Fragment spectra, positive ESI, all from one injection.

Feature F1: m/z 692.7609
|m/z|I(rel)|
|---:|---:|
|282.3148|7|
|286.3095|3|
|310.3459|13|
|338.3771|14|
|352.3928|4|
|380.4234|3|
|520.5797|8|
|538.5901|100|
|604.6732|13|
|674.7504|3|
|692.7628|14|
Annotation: Reads as inorganic or metal-containing ion. This scan alone may not settle the call. Eluted at 77.7 min.

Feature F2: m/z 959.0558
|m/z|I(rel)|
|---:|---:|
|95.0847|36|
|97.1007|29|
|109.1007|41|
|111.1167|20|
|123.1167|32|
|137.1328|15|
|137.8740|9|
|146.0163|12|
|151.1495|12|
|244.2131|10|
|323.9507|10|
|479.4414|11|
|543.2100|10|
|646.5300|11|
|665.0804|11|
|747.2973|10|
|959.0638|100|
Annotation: Low-mass fragments fit 123.1167 C9H15+, 111.1167 C8H15+, 109.1007 C8H13+, 97.1007 C7H13+, 95.0847 C7H11+. Formula: undetermined. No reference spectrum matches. Eluted at 76.1 min.

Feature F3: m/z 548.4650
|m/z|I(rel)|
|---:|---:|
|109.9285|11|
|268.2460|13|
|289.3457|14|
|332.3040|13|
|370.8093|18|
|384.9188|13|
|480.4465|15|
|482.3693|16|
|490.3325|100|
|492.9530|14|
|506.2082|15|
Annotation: Best ion formula, uncertain: C34H62NO4+. This scan alone may not settle the call. Eluted at 78.2 min.

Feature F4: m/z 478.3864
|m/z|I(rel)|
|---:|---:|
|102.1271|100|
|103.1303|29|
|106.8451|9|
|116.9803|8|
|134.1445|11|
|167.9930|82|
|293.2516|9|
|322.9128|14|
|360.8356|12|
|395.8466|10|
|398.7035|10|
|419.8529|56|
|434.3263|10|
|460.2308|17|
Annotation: Best ion formula, uncertain: C29H52NO4+. This scan alone may not settle the call. Eluted at 75.4 min.

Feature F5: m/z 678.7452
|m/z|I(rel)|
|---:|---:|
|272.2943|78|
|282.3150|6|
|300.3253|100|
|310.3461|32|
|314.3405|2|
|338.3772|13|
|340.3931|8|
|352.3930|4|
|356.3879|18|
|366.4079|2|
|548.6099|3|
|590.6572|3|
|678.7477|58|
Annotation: Candidate ion formulas, none certain: C46H96NO+ (98% of fragment height). Assuming C46H96NO+: assigned ions: 356.3879 C23H50NO+, 340.3931 C23H50N+, 338.3772 C23H48N+, 310.3461 C21H44N+, 300.3253 C19H42NO+, 282.3150 C19H40N+, 272.2943 C17H38NO+. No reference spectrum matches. Eluted at 75.7 min.

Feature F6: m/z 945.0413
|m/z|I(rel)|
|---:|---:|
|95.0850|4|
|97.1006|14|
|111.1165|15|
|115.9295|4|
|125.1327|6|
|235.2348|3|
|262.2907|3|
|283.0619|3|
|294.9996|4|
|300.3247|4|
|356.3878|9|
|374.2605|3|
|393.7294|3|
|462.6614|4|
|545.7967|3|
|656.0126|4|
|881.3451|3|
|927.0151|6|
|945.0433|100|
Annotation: Low-mass fragments fit 125.1327 C9H17+, 111.1165 C8H15+, 97.1006 C7H13+, 95.0850 C7H11+. Formula: undetermined. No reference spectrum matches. Eluted at 76.8 min.

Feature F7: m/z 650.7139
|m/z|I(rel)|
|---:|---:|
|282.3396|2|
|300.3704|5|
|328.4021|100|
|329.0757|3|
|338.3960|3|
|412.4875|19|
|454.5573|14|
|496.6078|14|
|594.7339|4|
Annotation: Best ion formula, uncertain: C44H92NO+. This scan alone may not settle the call. Much of the strong signal is not assigned to this ion. Eluted at 75.4 min.

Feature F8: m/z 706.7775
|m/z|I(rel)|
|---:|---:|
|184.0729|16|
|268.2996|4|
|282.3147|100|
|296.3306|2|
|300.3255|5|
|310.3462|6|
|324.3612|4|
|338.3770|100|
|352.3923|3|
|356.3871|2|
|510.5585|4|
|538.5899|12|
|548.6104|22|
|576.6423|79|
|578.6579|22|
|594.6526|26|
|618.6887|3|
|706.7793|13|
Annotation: Best ion formula, uncertain: C48H100NO+. Eluted at 77.8 min.
Annotated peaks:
  268.2996 C18H38N+
  282.3147 C19H40N+
  300.3255 C19H42NO+
  310.3462 C21H44N+
  324.3612 C22H46N+
  338.3770 C23H48N+
  538.5899 C36H76NO+
  548.6104 C38H78N+
  576.6423 C40H82N+
  578.6579 C40H84N+
  594.6526 C40H84NO+
  706.7793 precursor

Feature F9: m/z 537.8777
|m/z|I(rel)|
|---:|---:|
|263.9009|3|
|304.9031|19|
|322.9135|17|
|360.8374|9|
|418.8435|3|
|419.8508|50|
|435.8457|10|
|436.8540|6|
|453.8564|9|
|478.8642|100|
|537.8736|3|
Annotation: Reads as inorganic or metal-containing ion. Eluted at 77.9 min.

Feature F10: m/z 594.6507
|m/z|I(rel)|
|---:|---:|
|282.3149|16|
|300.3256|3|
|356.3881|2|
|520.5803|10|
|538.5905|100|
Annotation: Best ion formula, uncertain: C40H84NO+. Class: Organonitrogen compounds. Eluted at 75.2 min.
Annotated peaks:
  282.3149 C19H40N+
  520.5803 C36H74N+ (C4H10O lost)
  538.5905 C36H76NO+ (C4H8 lost)
Ranked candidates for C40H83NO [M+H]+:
  CCCCCCCCCCCCCCCCCC[N+]([O-])(CCCCCCCCCCCCCCCCCC)C(C)(C)C (in silico) (0.05)
  N-butyl-N-octadecyloctadecan-1-amine oxide, CCCCCCCCCCCCCCCCCC[N+]([O-])(CCCC)CCCCCCCCCCCCCCCCCC (0.05)
  other (0.90)

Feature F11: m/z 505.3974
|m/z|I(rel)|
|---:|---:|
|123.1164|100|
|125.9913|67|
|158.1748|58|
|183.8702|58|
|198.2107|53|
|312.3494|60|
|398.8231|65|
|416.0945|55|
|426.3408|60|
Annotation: Best ion formula, uncertain: C30H53N2O4+. This scan alone may not settle the call. Eluted at 75.7 min.

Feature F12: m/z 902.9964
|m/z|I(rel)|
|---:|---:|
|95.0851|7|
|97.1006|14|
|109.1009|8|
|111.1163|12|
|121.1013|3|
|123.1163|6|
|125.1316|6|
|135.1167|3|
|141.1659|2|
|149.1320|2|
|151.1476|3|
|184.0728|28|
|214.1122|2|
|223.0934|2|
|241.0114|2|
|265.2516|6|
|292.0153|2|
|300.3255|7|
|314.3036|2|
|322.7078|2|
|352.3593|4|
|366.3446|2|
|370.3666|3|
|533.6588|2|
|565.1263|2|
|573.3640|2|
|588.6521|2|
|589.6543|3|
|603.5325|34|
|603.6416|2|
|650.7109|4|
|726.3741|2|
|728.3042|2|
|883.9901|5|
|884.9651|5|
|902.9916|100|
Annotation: Low-mass fragments fit 151.1476 C11H19+, 149.1320 C11H17+, 135.1167 C10H15+, 125.1316 C9H17+, 123.1163 C9H15+, 121.1013 C9H13+, 111.1163 C8H15+, 109.1009 C8H13+, 97.1006 C7H13+, 95.0851 C7H11+. Formula: undetermined. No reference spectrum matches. Eluted at 75.2 min.

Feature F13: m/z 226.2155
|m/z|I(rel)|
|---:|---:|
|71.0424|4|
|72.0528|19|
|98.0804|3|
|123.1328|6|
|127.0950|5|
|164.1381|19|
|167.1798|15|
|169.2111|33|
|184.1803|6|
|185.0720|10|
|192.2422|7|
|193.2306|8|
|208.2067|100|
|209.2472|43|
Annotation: Best ion formula, uncertain: C14H28NO+. Eluted at 77.6 min.

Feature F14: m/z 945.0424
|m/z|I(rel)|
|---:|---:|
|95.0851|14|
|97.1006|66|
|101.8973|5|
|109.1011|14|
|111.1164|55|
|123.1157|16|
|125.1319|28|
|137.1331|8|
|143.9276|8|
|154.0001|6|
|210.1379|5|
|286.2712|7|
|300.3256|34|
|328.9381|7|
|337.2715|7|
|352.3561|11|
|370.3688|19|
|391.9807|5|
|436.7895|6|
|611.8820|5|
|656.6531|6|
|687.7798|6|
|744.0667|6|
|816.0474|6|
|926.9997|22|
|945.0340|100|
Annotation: Low-mass fragments fit 125.1319 C9H17+, 111.1164 C8H15+, 109.1011 C8H13+, 97.1006 C7H13+, 95.0851 C7H11+. Formula: undetermined. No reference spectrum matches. Eluted at 75.8 min.

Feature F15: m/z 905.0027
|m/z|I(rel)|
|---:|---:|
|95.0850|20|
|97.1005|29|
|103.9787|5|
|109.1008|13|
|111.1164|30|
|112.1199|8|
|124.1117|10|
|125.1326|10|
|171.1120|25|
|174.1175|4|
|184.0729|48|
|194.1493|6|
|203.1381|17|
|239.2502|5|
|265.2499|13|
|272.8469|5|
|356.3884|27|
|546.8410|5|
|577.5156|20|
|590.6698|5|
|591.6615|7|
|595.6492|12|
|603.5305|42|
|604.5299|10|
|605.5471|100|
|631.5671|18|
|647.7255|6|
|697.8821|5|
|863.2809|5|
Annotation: Low-mass fragments fit 171.1120 C8H15N2O2+, 125.1326 C9H17+, 124.1117 C8H14N+, 111.1164 C8H15+, 109.1008 C8H13+, 97.1005 C7H13+, 95.0850 C7H11+. Formula: undetermined. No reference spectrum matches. Eluted at 75.4 min.

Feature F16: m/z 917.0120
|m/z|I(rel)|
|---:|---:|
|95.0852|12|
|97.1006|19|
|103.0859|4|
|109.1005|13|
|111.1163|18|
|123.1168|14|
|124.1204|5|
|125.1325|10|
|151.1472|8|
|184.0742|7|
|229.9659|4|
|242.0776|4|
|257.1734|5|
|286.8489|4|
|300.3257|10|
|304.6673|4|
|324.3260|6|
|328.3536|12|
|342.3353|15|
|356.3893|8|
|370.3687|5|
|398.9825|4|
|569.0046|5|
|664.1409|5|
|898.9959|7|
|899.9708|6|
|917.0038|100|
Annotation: Low-mass fragments fit 151.1472 C11H19+, 125.1325 C9H17+, 123.1168 C9H15+, 111.1163 C8H15+, 109.1005 C8H13+, 103.0859 C4H11N2O+, 97.1006 C7H13+, 95.0852 C7H11+. Formula: undetermined. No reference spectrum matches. Eluted at 75.6 min.

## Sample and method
Source: Homo sapiens
Mass spectrometer: LTQ Orbitrap Velos
Preparation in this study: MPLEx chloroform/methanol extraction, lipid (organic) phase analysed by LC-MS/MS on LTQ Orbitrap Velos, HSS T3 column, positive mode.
Sample: time: 24 h; material: primary human microvascular endothelial cells; treatment: icMERS-CoV infection; extract: MPLEx chloroform phase (lipids); method: lipidomics, positive mode, HSS T3 column, LTQ Orbitrap Velos
Data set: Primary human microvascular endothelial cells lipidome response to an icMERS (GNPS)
